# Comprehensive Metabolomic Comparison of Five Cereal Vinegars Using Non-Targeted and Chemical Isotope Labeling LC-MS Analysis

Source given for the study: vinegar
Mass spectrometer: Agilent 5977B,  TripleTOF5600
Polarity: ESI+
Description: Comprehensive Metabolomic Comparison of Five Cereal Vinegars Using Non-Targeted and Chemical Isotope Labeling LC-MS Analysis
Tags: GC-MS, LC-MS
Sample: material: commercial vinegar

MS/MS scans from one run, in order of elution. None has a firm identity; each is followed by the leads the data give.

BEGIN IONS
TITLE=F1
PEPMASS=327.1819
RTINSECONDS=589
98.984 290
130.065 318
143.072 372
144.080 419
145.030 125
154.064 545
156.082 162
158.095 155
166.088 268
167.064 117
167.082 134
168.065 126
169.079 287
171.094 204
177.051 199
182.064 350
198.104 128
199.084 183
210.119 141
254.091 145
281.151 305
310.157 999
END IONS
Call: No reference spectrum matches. Formula: undetermined. Neutral losses: NH3 to 310.157. By mass alone: 156.082 C11H10N+, 130.065 C9H8N+.

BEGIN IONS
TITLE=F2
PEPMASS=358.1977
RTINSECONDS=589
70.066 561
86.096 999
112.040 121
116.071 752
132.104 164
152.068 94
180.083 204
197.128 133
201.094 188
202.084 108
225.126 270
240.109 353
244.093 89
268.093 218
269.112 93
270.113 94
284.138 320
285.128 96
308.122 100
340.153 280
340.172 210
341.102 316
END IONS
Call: Ion formula probably C16H28N3O6+.

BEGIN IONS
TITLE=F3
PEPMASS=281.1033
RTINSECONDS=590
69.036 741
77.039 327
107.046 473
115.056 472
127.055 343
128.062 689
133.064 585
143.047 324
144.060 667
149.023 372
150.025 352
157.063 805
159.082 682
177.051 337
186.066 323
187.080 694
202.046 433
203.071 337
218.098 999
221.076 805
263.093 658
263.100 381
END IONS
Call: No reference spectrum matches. Formula: undetermined. Neutral losses: H2O to 263.093. By mass alone: 127.055 C10H7+, 77.039 C6H5+.

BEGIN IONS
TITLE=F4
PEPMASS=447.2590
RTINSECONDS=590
70.072 319
86.097 198 C5H12N+
120.082 401 C8H10N+
147.096 148
152.072 150 C8H10NO2+
158.119 153
167.070 315 C9H11O3+
187.109 999 C8H15N2O3+
213.118 133
213.134 245 C9H17N4O2+
233.160 186 C9H21N4O3+
235.110 491 C15H13N3+•
239.009 141
242.105 190 C14H14N2O2+•
248.084 192
292.148 156 C20H20O2+•
304.156 160 C17H22NO4+
341.023 338
403.179 245
411.242 124 C23H31N4O3+ loss of 2 H2O
412.164 124
429.215 253
END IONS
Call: Ion formula probably C23H35N4O5+.

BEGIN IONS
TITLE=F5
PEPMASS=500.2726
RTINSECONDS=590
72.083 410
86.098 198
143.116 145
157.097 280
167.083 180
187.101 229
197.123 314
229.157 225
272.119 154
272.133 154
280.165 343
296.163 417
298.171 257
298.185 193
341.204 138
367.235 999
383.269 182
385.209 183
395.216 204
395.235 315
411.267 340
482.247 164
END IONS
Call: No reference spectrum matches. Formula: undetermined.

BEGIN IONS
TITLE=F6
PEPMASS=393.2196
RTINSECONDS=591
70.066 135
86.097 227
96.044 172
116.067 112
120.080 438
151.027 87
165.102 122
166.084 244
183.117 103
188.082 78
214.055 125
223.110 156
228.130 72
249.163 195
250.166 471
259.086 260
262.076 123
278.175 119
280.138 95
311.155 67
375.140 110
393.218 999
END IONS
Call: Ion formula probably C20H30N3O5+. The selected precursor is its M+1 isotope peak.

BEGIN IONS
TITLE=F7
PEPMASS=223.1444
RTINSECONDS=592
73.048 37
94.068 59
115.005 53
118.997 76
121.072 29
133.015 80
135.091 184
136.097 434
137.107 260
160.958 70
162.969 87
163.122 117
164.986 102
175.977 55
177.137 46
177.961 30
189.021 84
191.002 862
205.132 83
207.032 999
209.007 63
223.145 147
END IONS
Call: Composition C12H19N2O2+; not identified further. Much of the strong signal is not assigned to this ion.

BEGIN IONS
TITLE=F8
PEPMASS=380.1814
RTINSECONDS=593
72.082 308 C4H10N+
99.046 62
103.054 67 C8H7+
120.080 537 C8H10N+
127.087 83 C6H11N2O+
141.102 194 C7H13N2O+
166.084 90
170.040 112
170.075 86
182.084 47
187.108 999 C8H15N2O3+
202.088 44
205.137 67
215.097 108
215.110 80
219.154 92
222.994 105
237.142 48
278.119 52
283.125 150
362.176 104
380.179 913 precursor
END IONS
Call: C18H26N3O6+; most likely C18H25N3O6 as [M+H]+. No structure assigned.
Possible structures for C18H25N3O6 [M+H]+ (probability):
Val-Asp-Phe, CC(C)C(N)C(=O)NC(CC(=O)O)C(=O)NC(Cc1ccccc1)C(=O)O (0.15)
Asp-Val-Phe, CC(C)C(NC(=O)C(N)CC(=O)O)C(=O)NC(Cc1ccccc1)C(=O)O (0.15)
Val-Phe-Asp, CC(C)C(N)C(=O)NC(Cc1ccccc1)C(=O)NC(CC(=O)O)C(=O)O (0.05)
Phe-Val-Asp, CC(C)C(NC(=O)C(N)Cc1ccccc1)C(=O)NC(CC(=O)O)C(=O)O (0.05)
something else (0.60)
